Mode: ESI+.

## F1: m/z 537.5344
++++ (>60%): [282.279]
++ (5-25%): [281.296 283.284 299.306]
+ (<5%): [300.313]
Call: [M+H]+ of C34H68N2O2; a weak lead is N-[2-(hexadecanoylamino)ethyl]hexadecanamide, CCCCCCCCCCCCCCCC(=O)NCCNC(=O)CCCCCCCCCCCCCCC or something close to it. Class: Fatty Acyls. Confidence 0.68. Retention time: 6.4 min.
Possible structures for C34H68N2O2 [M+H]+ (probability): N-[2-(hexadecanoylamino)ethyl]hexadecanamide, CCCCCCCCCCCCCCCC(=O)NCCNC(=O)CCCCCCCCCCCCCCC: 0.68; something else: 0.32
Peaks: m/z 281.296 C18H37N2+; m/z 282.279 C18H36NO+; m/z 299.306 C18H39N2O+

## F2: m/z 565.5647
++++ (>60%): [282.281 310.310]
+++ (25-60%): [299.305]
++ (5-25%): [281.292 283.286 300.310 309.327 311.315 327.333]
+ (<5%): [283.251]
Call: Likely N-[2-(hexadecanoylamino)ethyl]octadecanamide, CCCCCCCCCCCCCCCCCC(=O)NCCNC(=O)CCCCCCCCCCCCCCC or a close isomer (C36H72N2O2, [M+H]+). Confidence 0.73. Retention time: 6.5 min.
Possible structures for C36H72N2O2 [M+H]+ (probability): N-[2-(hexadecanoylamino)ethyl]octadecanamide, CCCCCCCCCCCCCCCCCC(=O)NCCNC(=O)CCCCCCCCCCCCCCC: 0.73; something else: 0.27
Peaks: m/z 281.292 C18H37N2+; m/z 299.305 C18H39N2O+; m/z 309.327 C20H41N2+; m/z 310.310 C20H40NO+; m/z 327.333 C20H43N2O+

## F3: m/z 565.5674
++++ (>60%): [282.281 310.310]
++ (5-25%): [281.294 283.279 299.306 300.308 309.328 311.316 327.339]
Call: The ion is C36H73N2O2+. A better scan would help confirm this. Retention time: 6.5 min.

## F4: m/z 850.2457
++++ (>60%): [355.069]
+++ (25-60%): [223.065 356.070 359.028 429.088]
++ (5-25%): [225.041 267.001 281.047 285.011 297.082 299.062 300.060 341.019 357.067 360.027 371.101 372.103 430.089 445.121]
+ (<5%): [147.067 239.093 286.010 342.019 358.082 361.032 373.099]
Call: Reads as siloxane background ion. Confidence 0.95. Retention time: 6.5 min.

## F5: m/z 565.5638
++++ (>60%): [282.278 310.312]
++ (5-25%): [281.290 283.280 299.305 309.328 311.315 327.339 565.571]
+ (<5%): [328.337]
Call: The ion is C36H73N2O2+. A better scan would help confirm this. Retention time: 6.5 min.

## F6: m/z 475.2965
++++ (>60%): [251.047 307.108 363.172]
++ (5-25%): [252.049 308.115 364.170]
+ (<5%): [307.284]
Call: Ion C28H44O4P+, likely [M+H]+ of C28H43O4P; structure open. Class: Organic phosphoric acids and derivatives. Confidence 0.89. Retention time: 6.7 min.
Possible structures for C28H43O4P [M+H]+ (probability): bis(2,4-ditert-butylphenyl) hydrogen phosphate, CC(C)(C)c1ccc(OP(=O)(O)Oc2ccc(C(C)(C)C)cc2C(C)(C)C)c(C(C)(C)C)c1: 0.30; bis(2,6-ditert-butylphenyl) hydrogen phosphate, CC(C)(C)c1cccc(C(C)(C)C)c1OP(=O)(O)Oc1c(C(C)(C)C)cccc1C(C)(C)C: 0.07; CC(C)(C)CC(C)(C)c1ccc(OP(=O)(O)Oc2ccc(C(C)(C)CC(C)(C)C)cc2)cc1: 0.04; bis(3,5-ditert-butylphenyl) hydrogen phosphate, CC(C)(C)c1cc(OP(=O)(O)Oc2cc(C(C)(C)C)cc(C(C)(C)C)c2)cc(C(C)(C)C)c1: 0.03; something else: 0.56
Peaks: m/z 307.108 C16H20O4P+; m/z 363.172 C20H28O4P+

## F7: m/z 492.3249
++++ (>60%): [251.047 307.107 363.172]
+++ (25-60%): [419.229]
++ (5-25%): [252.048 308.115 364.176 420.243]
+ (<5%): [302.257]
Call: [M+NH4]+ of C28H43O4P; best candidate, uncertain: bis(2,4-ditert-butylphenyl) hydrogen phosphate, CC(C)(C)c1ccc(OP(=O)(O)Oc2ccc(C(C)(C)C)cc2C(C)(C)C)c(C(C)(C)C)c1. Confidence 0.64. Retention time: 6.8 min.
Possible structures for C28H43O4P [M+NH4]+ (probability): bis(2,4-ditert-butylphenyl) hydrogen phosphate, CC(C)(C)c1ccc(OP(=O)(O)Oc2ccc(C(C)(C)C)cc2C(C)(C)C)c(C(C)(C)C)c1: 0.64; bis(2,6-ditert-butylphenyl) hydrogen phosphate, CC(C)(C)c1cccc(C(C)(C)C)c1OP(=O)(O)Oc1c(C(C)(C)C)cccc1C(C)(C)C: 0.04; bis(3,5-ditert-butylphenyl) hydrogen phosphate, CC(C)(C)c1cc(OP(=O)(O)Oc2cc(C(C)(C)C)cc(C(C)(C)C)c2)cc(C(C)(C)C)c1: 0.03; something else: 0.29
Peaks: m/z 307.107 C16H20O4P+; m/z 363.172 C20H28O4P+; m/z 419.229 C24H36O4P+ (loss of C4H11N)

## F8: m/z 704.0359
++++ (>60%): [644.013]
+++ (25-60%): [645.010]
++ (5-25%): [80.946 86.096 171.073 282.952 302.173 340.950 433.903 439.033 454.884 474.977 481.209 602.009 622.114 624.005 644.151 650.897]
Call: Mass differences fit C2H4O2 to 644.013. By mass alone: 86.096 C5H12N+. No formula scored well. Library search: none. Retention time: 7.8 min.

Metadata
Organism: Staphylococcus aureus
Instrument: impact
Sample metadata: time: 4.50 h; strain: D712; medium: CA-MHB; method: positive polarity, MS2
Project: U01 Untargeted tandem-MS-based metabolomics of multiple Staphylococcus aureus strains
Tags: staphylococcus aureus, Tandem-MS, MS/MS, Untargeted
